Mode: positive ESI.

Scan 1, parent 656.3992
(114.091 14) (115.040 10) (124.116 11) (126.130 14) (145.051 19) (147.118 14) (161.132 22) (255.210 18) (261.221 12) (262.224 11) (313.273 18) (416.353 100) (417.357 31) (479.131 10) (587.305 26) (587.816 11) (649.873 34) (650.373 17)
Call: Small ions: 147.118 C11H15+. RT 5.6 min.

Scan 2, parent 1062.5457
(97.031 9) (114.091 8)[C6H12NO+] (126.127 7) (127.039 15)[C6H7O3+] (145.051 7)[C6H9O4+] (161.132 14)[C12H17+] (173.045 6)[C7H9O5+] (191.055 7)[C7H11O6+] (255.209 22) (256.212 7) (273.216 14) (398.338 13) (416.352 9)[C27H46NO2+] (417.353 6)[C31H45+] (463.268 8) (1044.533 7)[C51H82NO21+ loss of H2O] (1045.552 7) (1062.547 100)[C51H84NO22+ (precursor)]
Call: Ion C51H84NO22+, likely [M+H]+ of C51H83NO22; structure open. Likely class: Steroids and steroid derivatives. This scan alone may not settle the call. Confidence 0.78. RT 3.7 min.

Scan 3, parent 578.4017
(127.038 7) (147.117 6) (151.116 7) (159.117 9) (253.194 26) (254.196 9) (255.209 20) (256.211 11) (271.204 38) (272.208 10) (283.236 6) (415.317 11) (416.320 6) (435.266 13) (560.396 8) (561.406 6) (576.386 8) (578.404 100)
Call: Ion formula C33H56NO7+; adduct and structure open. This scan alone may not settle the call. RT 4.3 min.

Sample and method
Organism: Solanum lycopersicum
Acquired on: maXis
Method: maXis QTOF, C18, positive mode
Material: petiole
Data set: 3D Nightshade MaXis
Accession: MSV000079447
